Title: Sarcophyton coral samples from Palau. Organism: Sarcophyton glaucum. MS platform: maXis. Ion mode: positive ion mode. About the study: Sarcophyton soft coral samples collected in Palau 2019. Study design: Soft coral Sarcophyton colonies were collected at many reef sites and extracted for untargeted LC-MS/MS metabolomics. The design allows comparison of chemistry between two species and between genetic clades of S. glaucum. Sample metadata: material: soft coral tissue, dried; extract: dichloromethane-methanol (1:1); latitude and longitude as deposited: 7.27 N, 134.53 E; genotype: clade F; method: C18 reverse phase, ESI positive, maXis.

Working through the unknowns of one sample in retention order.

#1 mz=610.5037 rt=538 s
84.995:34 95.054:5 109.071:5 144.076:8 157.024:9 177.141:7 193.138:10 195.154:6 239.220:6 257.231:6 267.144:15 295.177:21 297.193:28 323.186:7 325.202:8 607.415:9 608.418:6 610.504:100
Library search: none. Formula: undetermined.

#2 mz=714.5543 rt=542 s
121.072:3 184.052:10 233.209:3 245.211:5[C14H29O3+] 250.237:10 262.237:100[C14H32NO3+] 263.242:19 272.242:5 280.249:12 504.473:4 516.476:18 517.477:7 518.492:5[C34H64NO2+] 534.485:15 535.487:4 696.546:4 711.534:3 712.542:2
A weak lead: HexCer 34:2;O3, C40H75NO9, [M+H]+. (p = 0.51)

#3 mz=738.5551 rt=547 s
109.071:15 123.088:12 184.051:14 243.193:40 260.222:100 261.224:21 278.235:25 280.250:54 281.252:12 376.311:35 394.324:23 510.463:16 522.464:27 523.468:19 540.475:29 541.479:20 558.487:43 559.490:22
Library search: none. Formula: undetermined.

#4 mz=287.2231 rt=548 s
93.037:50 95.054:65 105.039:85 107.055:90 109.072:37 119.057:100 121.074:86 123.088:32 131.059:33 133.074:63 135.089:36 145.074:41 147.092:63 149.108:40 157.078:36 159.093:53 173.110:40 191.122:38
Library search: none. Formula: undetermined.

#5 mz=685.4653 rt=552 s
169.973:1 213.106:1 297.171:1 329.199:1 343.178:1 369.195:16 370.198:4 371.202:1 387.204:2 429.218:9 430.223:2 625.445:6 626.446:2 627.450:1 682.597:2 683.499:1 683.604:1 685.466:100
Best ion formula, uncertain: C39H66NaO8+. This scan alone may not settle the call.

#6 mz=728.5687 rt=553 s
247.226:4 259.227:16[C15H31O3+] 272.244:19 273.248:4 276.254:100[C15H34NO3+] 277.257:25 294.266:11 313.261:4 338.294:5 350.297:4 368.307:15[C26H40O+•] 530.491:27 531.494:12 532.505:8 548.501:17 549.506:8 710.558:11[C41H76NO8+] 711.561:5
Probably HexCer 35:2;O3, C41H77NO9, as [M+H]+. This scan alone may not settle the call. (p = 0.74)

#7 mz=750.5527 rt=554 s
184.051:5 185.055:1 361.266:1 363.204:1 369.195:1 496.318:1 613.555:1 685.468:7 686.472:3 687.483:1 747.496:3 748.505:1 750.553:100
Best ion formula, uncertain: C41H77NNaO9+. Another ion of the same compound would help confirm this.

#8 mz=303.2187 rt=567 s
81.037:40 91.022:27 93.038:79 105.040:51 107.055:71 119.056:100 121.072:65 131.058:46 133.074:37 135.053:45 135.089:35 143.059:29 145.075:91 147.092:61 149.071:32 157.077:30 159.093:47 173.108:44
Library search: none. Formula: undetermined. Low-mass fragments fit 173.108 C11H13N2+.

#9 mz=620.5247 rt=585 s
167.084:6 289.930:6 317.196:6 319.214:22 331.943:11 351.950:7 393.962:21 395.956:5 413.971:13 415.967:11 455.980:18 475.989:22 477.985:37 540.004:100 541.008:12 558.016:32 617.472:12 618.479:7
Reads as inorganic or metal-containing ion. (p = 0.80)

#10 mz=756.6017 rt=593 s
247.227:5[C14H31O3+] 259.227:16[C15H31O3+] 276.254:100[C15H34NO3+] 277.258:24 294.266:13 300.277:21 366.328:6 396.339:16[C28H44O+•] 558.522:29 559.526:13 560.536:10 576.534:16[C37H70NO3+] 577.537:10 689.552:6 738.591:9 739.595:6 753.556:19 754.557:11
Best ion formula, uncertain: C43H82NO9+. This scan alone may not settle the call. (p = 0.72)

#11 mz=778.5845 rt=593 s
184.051:3[C12H8O2+•] 350.297:1[C26H38+•] 414.297:2[C24H41NNaO3+] 496.326:1[C27H46NO7+] 775.537:1 775.632:1 776.551:1 776.652:1 778.584:100[C43H81NNaO9+ (precursor)]
Best ion formula, uncertain: C43H81NNaO9+. Another ion of the same compound would help confirm this. (p = 0.55)

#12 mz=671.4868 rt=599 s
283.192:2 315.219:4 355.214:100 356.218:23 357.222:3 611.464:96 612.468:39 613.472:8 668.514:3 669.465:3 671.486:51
Best ion formula, uncertain: C39H68NaO7+.

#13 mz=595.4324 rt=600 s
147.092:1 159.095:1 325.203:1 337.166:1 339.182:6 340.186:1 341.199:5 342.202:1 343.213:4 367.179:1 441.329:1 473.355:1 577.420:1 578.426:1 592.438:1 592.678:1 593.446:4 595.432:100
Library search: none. Formula: undetermined. Neutral losses: H2O to 577.420.

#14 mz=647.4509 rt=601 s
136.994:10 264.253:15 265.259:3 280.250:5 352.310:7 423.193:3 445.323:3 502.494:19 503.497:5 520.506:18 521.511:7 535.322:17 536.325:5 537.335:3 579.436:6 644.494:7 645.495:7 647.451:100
Best ion formula, uncertain: C36H64NaO8+. This scan alone may not settle the call.

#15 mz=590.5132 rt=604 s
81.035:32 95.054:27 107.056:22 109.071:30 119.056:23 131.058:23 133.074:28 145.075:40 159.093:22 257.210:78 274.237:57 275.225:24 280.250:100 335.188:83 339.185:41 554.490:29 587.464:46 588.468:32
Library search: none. Formula: undetermined. Neutral losses: 2 H2O to 554.490. Low-mass fragments fit 145.075 C9H9N2+.

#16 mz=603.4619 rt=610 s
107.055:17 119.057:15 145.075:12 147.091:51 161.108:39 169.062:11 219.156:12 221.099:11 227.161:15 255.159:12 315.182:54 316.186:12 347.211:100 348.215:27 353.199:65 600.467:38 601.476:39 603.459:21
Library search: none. Formula: undetermined.

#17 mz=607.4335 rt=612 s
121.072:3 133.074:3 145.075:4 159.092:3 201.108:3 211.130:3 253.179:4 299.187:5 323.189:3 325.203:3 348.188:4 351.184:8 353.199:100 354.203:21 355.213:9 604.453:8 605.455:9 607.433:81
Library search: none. Formula: undetermined.

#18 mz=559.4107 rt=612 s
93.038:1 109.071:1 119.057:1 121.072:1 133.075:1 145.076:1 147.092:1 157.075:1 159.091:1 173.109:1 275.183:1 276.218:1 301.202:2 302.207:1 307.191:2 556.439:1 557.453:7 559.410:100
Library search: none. Formula: undetermined. Low-mass fragments fit 145.076 C9H9N2+.

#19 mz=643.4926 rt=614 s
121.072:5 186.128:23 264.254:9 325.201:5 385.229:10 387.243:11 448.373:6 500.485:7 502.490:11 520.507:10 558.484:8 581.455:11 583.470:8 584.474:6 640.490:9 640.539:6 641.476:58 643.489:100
Best ion formula, uncertain: C38H68NaO6+. This scan alone may not settle the call.

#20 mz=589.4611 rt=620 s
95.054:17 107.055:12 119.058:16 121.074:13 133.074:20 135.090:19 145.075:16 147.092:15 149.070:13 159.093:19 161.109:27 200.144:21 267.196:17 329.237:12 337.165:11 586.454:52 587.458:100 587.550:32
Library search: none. Formula: undetermined.

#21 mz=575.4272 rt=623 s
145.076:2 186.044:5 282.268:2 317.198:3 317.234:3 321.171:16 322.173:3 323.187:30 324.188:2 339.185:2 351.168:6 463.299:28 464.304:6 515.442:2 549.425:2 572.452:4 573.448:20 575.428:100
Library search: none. Formula: undetermined. Low-mass fragments fit 145.076 C9H9N2+.

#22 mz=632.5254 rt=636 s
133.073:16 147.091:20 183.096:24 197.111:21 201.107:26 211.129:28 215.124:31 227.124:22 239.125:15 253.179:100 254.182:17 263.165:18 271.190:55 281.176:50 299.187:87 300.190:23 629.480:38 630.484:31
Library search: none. Formula: undetermined.

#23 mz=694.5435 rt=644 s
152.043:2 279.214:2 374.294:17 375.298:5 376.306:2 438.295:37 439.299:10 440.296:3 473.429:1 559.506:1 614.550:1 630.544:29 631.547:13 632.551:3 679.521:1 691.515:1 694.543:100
Reads as inorganic or metal-containing ion. This scan alone may not settle the call. (p = 0.77)

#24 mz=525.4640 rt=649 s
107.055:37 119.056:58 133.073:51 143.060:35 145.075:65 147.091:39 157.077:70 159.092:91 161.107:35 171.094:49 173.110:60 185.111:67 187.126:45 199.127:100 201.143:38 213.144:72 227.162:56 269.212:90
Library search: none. Formula: undetermined. Low-mass fragments fit 161.107 C10H13N2+.

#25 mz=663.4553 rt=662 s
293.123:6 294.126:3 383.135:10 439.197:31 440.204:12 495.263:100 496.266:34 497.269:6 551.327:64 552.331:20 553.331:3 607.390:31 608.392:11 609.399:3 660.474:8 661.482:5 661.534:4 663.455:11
The ion is C42H64O4P+. This scan alone may not settle the call.
